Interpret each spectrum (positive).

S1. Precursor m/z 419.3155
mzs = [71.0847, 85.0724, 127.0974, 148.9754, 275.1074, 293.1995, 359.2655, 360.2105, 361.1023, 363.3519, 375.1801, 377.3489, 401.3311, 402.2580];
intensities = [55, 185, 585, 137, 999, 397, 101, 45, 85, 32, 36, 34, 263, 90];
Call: Best ion formula, uncertain: C26H43O4+. This scan alone may not settle the call. Much of the strong signal is not assigned to this ion. RT = 89.2 min

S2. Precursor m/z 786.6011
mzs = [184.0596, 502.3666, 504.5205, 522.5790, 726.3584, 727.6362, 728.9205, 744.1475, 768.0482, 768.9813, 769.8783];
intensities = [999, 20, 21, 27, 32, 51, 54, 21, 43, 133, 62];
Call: Best ion formula, uncertain: C44H85NO8P+. This scan alone may not settle the call. Estimated probability 0.73. RT = 89.2 min.
Fragment ions: m/z 184.0596 C8H10NO4+

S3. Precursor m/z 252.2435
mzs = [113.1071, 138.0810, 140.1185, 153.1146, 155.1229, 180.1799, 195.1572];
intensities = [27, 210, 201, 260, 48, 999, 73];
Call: The ion is C15H30N3+. This scan alone may not settle the call. Much of the strong signal is not assigned to this ion. RT = 89.3 min

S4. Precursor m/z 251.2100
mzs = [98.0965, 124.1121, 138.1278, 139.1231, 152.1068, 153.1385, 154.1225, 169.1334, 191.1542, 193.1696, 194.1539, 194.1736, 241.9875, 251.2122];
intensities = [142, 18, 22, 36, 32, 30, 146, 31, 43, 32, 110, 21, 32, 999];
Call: Formula candidates: C15H27N2O+ (84% of fragment height). The first would be C15H26N2O as [M+H]+. Under C15H27N2O+: main product ions: 194.1539 C12H20NO+, 193.1696 C12H21N2+, 191.1542 C12H19N2+, 169.1334 C9H17N2O+, 154.1225 C9H16NO+, 153.1385 C9H17N2+, 152.1068 C9H14NO+, 139.1231 C8H15N2+, 138.1278 C9H16N+, 124.1121 C8H14N+, 98.0965 C6H12N+. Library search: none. RT = 89.3 min

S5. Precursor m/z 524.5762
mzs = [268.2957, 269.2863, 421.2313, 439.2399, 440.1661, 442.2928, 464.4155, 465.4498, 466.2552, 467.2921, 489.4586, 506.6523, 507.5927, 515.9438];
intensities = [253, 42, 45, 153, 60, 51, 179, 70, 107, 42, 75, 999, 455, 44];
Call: Best ion formula, uncertain: C35H74NO+. RT = 89.4 min

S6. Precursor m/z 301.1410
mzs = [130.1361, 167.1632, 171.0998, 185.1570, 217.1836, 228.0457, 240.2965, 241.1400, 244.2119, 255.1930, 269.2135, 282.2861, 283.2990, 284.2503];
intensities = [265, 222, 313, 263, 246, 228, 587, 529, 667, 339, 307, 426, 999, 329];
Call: Best ion formula, uncertain: C16H22NaO4+. RT = 89.4 min

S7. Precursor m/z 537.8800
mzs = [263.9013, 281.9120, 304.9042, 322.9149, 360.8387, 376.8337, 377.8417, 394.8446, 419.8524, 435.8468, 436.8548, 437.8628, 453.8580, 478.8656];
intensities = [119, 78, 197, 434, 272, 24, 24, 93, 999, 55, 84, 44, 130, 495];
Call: Reads as inorganic or metal-containing ion. Estimated probability 0.80. RT = 89.4 min

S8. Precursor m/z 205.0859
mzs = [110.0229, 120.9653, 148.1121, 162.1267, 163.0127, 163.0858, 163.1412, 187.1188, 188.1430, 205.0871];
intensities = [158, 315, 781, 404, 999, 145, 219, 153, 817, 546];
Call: No confident formula. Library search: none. RT = 89.5 min

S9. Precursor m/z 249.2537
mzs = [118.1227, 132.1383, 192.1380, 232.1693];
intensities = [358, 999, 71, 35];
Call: Small ions: 132.1383 C7H18NO+, 118.1227 C6H16NO+. No confident formula. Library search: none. RT = 89.5 min

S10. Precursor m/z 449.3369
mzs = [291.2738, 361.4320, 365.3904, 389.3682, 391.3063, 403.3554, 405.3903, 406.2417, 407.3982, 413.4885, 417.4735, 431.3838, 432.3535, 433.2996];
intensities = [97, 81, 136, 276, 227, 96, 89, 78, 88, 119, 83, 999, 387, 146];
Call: Best ion formula, uncertain: C26H45N2O4+. This scan alone may not settle the call. Much of the strong signal is not assigned to this ion. RT = 89.7 min

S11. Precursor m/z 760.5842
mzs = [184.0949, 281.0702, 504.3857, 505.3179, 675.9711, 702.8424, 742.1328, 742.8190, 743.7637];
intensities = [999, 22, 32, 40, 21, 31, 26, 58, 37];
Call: Best ion formula, uncertain: C42H83NO8P+. This scan alone may not settle the call. RT = 89.7 min

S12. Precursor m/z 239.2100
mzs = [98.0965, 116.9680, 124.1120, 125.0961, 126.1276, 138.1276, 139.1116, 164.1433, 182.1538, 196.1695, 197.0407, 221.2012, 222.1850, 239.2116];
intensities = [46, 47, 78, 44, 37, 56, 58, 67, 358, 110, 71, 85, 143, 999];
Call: C14H27N2O+; most likely C14H26N2O as [M+H]+. No structure assigned. Estimated probability 0.71. RT = 89.8 min.
Fragment ions: m/z 98.0965 C6H12N+ loss of C8H15NO; m/z 124.1120 C8H14N+ loss of C6H13NO; m/z 125.0961 C8H13O+ loss of C6H14N2; m/z 126.1276 C8H16N+ loss of C6H11NO; m/z 138.1276 C9H16N+ loss of C5H11NO; m/z 139.1116 C9H15O+ loss of C5H12N2; m/z 164.1433 C11H18N+ loss of C3H9NO; m/z 182.1538 C11H20NO+ loss of C3H7N; m/z 196.1695 C12H22NO+ loss of C2H5N; m/z 221.2012 C14H25N2+ loss of H2O; m/z 222.1850 C14H24NO+ loss of NH3; m/z 239.2116 C14H27N2O+ (precursor)

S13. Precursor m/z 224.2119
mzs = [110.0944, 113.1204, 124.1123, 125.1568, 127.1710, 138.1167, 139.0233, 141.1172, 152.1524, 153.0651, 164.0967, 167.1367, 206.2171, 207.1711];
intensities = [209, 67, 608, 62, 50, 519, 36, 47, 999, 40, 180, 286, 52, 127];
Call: The ion is C13H26N3+. This scan alone may not settle the call. Much of the strong signal is not assigned to this ion. RT = 89.8 min

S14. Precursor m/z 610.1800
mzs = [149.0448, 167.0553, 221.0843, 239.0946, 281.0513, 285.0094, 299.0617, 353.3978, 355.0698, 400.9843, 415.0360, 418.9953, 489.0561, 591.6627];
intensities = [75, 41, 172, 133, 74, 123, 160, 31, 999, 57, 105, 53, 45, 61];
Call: Reads as siloxane background ion. This scan alone may not settle the call. Estimated probability 0.82. RT = 89.9 min

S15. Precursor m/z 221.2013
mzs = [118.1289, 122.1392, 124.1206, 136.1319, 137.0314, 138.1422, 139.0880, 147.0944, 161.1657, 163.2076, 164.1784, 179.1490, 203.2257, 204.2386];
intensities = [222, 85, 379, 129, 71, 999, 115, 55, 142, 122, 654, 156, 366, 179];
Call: Best ion formula, uncertain: C14H25N2+. This ion alone may not settle the call. Much of the strong signal is not assigned to this ion. RT = 90.0 min

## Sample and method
Sample origin: Homo sapiens
MS platform: LTQ Orbitrap Velos
Study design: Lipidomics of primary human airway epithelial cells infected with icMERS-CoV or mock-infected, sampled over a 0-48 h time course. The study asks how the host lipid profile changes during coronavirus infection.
Sample metadata: treatment: icMERS-CoV infection; time: 0 h; material: primary human airway epithelial cells; method: lipidomics LC-MS/MS positive mode, HSS T3 column, LTQ Orbitrap Velos
Project: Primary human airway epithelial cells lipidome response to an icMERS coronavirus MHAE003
